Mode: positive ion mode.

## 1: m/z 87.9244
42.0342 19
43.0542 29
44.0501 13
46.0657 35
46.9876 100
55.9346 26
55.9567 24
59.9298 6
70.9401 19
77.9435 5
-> Reads as inorganic or metal-containing ion. This scan alone may not settle the call. Estimated probability 0.78. RT 338 s.

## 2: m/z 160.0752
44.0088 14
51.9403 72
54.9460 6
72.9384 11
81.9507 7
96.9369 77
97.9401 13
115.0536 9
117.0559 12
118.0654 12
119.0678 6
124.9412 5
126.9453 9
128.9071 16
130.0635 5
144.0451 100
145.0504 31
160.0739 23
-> C10H10NO+; most likely C10H9NO as [M+H]+. No structure assigned. Much of the strong signal is not assigned to this ion. RT 342 s.

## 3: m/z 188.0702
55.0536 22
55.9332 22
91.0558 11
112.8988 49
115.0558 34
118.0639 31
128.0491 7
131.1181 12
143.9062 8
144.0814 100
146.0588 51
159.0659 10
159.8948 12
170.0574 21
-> Composition C11H10NO2+; not identified further. RT 344 s.

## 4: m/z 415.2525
45.0340 58 C2H5O+
89.0598 100 C4H9O2+ (piece *CCOCCO)
133.0856 51 C6H13O3+ (piece *CCOCCOCCO)
177.1116 7 C8H17O4+ (piece *CCOCCOCCOCCO)
-> Likely Nonaethylene glycol, OCCOCCOCCOCCOCCOCCOCCOCCOCCO (C18H38O10, [M+H]+). Likely class: Organooxygen compounds. Estimated probability 0.89. RT 346 s.
Ranked candidates for C18H38O10 [M+H]+: Nonaethylene glycol, OCCOCCOCCOCCOCCOCCOCCOCCOCCO, p=89%; something else, p=11%

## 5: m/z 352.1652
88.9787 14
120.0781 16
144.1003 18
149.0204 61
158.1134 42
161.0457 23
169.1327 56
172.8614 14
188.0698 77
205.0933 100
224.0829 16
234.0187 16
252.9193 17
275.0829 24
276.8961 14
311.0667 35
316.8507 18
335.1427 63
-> C20H22N3O3+; most likely C20H21N3O3 as [M+H]+. No structure assigned. Much of the strong signal is not assigned to this ion. RT 350 s.

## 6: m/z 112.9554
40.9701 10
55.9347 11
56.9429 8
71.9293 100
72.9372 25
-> Reads as inorganic or metal-containing ion. Estimated probability 0.80. RT 351 s.

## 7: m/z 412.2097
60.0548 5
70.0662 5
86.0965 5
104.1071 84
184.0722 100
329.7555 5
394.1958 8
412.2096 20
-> Small ions: 104.1071 C5H14NO+, 86.0965 C5H12N+. Possible markers: 104.1071 (choline). RT 355 s.

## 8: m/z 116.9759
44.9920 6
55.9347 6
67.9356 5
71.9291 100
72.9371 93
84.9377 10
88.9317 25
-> Reads as inorganic or metal-containing ion. Estimated probability 0.80. RT 356 s.

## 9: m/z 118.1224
42.0341 7 C2H4N+ (C4H12O lost)
44.0500 22 C2H6N+ (C4H10O lost)
45.0335 12 C2H5O+ (C4H11N lost)
58.0654 72 C3H8N+ (C3H8O lost)
59.0733 100
71.9293 9
72.0810 27 C4H10N+ (C2H6O lost)
72.9366 7
74.0964 6 C4H12N+ (C2H4O lost)
91.0536 7
100.1113 11 C6H14N+ (H2O lost)
-> Tentatively N,N-Diethylethanolamine, CCN(CC)CCO or a related isomer (C6H15NO, [M+H]+). Likely class: Organonitrogen compounds. Estimated probability 0.63. RT 358 s.
Ranked candidates for C6H15NO [M+H]+: N,N-Diethylethanolamine, CCN(CC)CCO, p=39%; something else, p=61%

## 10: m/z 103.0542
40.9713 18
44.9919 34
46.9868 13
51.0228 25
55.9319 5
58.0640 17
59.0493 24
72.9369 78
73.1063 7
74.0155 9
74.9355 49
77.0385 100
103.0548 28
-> Composition C8H7+; not identified further. May be an in-source fragment. Much of the strong signal is not assigned to this ion. RT 370 s.

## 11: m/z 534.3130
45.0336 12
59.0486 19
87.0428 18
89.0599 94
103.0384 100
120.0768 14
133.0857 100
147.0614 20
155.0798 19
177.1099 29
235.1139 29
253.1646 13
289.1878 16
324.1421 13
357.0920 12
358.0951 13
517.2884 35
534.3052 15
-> Small ions: 133.0857 C6H13O3+, 103.0384 C4H7O3+, 89.0599 C4H9O2+, 59.0486 C3H7O+, 45.0336 C2H5O+. Possible markers: 133.0857 (polyethylene glycol unit), 89.0599 (polyethylene glycol unit). RT 375 s.

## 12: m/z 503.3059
45.0338 50 C2H5O+
89.0593 100 C4H9O2+ (piece *CCOCCO)
90.0619 9
104.0532 10
133.0853 58 C6H13O3+ (piece *CCOCCOCCO)
134.0888 6
143.1164 8
175.0960 14 C8H15O4+
177.1154 9
217.0127 6
221.0834 9
281.0485 6
326.9973 7
327.9661 7
423.1011 6
446.2171 9
485.8289 13
503.3000 7 precursor
-> Likely undecaethylene glycol, OCCOCCOCCOCCOCCOCCOCCOCCOCCOCCOCCO (C22H46O12, [M+H]+). Likely class: Organooxygen compounds. This scan alone may not settle the call. Estimated probability 0.90. RT 377 s.
Ranked candidates for C22H46O12 [M+H]+: undecaethylene glycol, OCCOCCOCCOCCOCCOCCOCCOCCOCCOCCOCCO, p=90%; something else, p=10%

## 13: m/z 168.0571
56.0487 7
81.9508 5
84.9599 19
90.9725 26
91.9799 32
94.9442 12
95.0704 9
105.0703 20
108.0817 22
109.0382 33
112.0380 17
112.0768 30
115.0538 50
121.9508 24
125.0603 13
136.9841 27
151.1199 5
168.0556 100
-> Tentative composition C9H11ClN+. This spectrum alone may not be enough to confirm it. Much of the strong signal is not assigned to this ion. RT 384 s.

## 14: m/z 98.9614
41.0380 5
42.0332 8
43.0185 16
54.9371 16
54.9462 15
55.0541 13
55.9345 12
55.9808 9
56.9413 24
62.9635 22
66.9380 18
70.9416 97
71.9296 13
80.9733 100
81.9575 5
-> Reads as inorganic or metal-containing ion. Estimated probability 0.80. RT 385 s.

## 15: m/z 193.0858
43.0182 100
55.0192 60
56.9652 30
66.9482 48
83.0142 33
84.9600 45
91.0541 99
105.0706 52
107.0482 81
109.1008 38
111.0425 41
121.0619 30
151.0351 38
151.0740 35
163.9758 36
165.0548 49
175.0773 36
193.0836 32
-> Composition C11H13O3+; not identified further. RT 391 s.

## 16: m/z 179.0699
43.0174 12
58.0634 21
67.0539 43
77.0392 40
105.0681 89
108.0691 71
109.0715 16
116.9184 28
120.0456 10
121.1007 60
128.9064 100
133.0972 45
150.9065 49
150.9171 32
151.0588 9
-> Composition C10H11O3+; not identified further. This scan alone may not settle the call. Much of the strong signal is not assigned to this ion. RT 394 s.

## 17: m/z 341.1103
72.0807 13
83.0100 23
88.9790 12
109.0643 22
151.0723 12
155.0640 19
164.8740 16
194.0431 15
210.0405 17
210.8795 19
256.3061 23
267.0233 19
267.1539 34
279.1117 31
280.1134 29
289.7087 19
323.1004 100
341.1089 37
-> Losses from the precursor: H2O to 323.1004. Small ions: 72.0807 C4H10N+. RT 398 s.

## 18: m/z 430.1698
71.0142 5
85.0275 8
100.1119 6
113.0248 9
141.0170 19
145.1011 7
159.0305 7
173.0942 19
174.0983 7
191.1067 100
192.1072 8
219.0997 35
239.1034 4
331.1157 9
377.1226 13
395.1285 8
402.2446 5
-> Small ions: 145.1011 C11H13+, 100.1119 C6H14N+, 85.0275 C4H5O2+. RT 403 s.

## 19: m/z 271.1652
43.0555 14
55.0551 32
83.0608 12 C4H7N2+
83.0854 13 C6H11+
84.0432 19
97.1001 32 C7H13+
108.0823 16
115.0742 9 C6H11O2+
123.0401 11 C2H7N2O4+
125.0965 16 C8H13O+
130.0504 100 C5H8NO3+
138.0633 9
147.0750 23
159.0923 13 C10H11N2+
160.9648 9
182.8681 10
238.0033 9
271.1649 16 precursor
-> Tentatively the lipid FA 8:1 amide of glutamine (C13H22N2O4, [M+H]+). Estimated probability 0.58. RT 411 s.

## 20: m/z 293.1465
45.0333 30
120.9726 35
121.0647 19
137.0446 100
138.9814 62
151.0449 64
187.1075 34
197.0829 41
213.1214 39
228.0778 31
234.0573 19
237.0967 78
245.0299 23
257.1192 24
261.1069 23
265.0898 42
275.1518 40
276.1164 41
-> Composition C13H22N2NaO4+; not identified further. Another ion of the same compound would help confirm this. RT 412 s.

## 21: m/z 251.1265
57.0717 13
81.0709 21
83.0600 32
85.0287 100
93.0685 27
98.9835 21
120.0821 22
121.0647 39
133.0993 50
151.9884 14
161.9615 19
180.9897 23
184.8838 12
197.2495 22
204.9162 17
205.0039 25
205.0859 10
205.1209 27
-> Losses from the precursor: CH2O2 to 205.1209. Small ions: 121.0647 C8H9O+, 85.0287 C4H5O2+, 83.0600 C4H7N2+. RT 418 s.

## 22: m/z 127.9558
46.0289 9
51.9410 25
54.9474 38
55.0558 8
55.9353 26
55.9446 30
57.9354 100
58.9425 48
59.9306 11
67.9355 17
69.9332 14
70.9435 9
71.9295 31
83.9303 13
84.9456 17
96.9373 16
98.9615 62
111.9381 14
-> Reads as inorganic or metal-containing ion. Estimated probability 0.80. RT 426 s.

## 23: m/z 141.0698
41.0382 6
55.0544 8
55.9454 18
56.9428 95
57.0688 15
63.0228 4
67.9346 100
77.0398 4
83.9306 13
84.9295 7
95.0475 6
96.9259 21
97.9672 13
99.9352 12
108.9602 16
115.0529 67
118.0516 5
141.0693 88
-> Tentative composition C11H9+. This scan alone may not settle the call. Much of the strong signal is not assigned to this ion. RT 428 s.

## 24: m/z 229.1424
43.0185 6 C2H3O+
57.0321 14
84.9607 21
85.0280 100 C4H5O2+
92.9812 9
96.9734 4
100.9332 4
100.9655 6
107.0599 10
108.0452 5
133.0277 12
144.9265 6
145.9086 9
153.8978 5
183.0918 7
229.1402 11 precursor
-> Tentative composition C12H21O4+. This scan alone may not settle the call. Estimated probability 0.81. RT 431 s.

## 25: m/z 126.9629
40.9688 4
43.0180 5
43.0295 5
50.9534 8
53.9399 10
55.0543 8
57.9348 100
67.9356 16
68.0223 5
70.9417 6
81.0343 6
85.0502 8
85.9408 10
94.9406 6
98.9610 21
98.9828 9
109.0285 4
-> Reads as inorganic or metal-containing ion. Estimated probability 0.80. RT 439 s.

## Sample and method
Organism or sample type: Homo sapiens
MS platform: 6545 Q-TOF LC/MS
Dose: 5 uL injection
Method: reversed-phase LC
Project: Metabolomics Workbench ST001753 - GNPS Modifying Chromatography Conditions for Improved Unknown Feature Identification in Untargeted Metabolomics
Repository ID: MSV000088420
